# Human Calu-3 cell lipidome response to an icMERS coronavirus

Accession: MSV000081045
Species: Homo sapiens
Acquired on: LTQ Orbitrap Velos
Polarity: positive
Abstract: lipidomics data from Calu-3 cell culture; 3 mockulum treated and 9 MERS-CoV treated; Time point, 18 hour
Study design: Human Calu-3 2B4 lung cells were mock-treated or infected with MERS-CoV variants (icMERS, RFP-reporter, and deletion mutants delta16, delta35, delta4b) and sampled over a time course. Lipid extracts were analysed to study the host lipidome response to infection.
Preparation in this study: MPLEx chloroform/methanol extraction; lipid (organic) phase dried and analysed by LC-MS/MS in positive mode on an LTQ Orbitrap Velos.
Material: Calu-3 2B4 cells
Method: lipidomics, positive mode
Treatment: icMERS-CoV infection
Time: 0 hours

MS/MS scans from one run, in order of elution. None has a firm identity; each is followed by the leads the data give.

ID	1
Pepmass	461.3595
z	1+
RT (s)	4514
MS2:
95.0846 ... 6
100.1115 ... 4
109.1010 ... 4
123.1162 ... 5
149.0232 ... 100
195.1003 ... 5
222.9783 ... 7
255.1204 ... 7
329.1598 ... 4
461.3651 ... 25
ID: Likely formula C29H48O4 ([M+H]+, ion C29H49O4+). Class: Benzene and substituted derivatives. A better scan would help confirm this. Confidence 0.91.
Structure candidates for C29H48O4 [M+H]+, most likely first: 1-O-decyl 2-O-undecyl benzene-1,2-dicarboxylate, CCCCCCCCCCCOC(=O)c1ccccc1C(=O)OCCCCCCCCCC (21%); 2-henicosoxycarbonylbenzoic acid, CCCCCCCCCCCCCCCCCCCCCOC(=O)c1ccccc1C(=O)O (10%); not listed (69%)

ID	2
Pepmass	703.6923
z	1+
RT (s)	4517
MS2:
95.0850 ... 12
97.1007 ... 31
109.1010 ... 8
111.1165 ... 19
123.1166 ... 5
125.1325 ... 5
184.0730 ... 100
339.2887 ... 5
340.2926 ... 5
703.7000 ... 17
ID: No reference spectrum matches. No formula scored well. Low-mass fragments fit 111.1165 C8H15+, 97.1007 C7H13+, 95.0850 C7H11+.

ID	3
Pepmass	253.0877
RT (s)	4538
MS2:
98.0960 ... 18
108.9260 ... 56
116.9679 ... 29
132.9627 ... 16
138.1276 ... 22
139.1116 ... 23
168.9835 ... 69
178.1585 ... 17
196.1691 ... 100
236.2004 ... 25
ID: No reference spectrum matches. No formula scored well. Low-mass fragments fit 139.1116 C9H15O+.

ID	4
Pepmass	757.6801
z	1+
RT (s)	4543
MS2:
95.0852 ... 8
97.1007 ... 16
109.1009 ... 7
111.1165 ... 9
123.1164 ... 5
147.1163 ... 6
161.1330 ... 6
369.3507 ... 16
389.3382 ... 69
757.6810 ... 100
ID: Probably CE 24:1, C51H90O2, as [M+Na]+. Confidence 0.73.

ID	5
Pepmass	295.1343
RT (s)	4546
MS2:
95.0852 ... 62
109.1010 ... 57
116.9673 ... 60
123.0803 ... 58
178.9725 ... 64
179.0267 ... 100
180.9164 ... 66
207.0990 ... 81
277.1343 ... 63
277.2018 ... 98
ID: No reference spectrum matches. No formula scored well. Low-mass fragments fit 123.0803 C8H11O+, 109.1010 C8H13+, 95.0852 C7H11+.

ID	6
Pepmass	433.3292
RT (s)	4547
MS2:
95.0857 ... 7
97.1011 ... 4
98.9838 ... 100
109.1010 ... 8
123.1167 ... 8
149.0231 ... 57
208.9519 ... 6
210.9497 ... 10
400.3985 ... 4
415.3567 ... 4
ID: Assigned ions: 149.0231 C8H5O3+, 123.1167 C9H15+, 109.1010 C8H13+, 95.0857 C7H11+. Tentative composition C27H45O4+.

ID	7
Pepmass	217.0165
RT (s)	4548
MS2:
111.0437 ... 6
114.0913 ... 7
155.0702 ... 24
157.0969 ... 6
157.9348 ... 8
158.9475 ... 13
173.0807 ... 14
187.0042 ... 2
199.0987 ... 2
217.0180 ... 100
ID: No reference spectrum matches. No formula scored well.

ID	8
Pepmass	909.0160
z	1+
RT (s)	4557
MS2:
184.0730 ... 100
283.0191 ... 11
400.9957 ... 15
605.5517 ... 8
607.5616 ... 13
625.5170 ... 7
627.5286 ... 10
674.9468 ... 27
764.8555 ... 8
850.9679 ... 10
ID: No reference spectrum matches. No formula scored well.
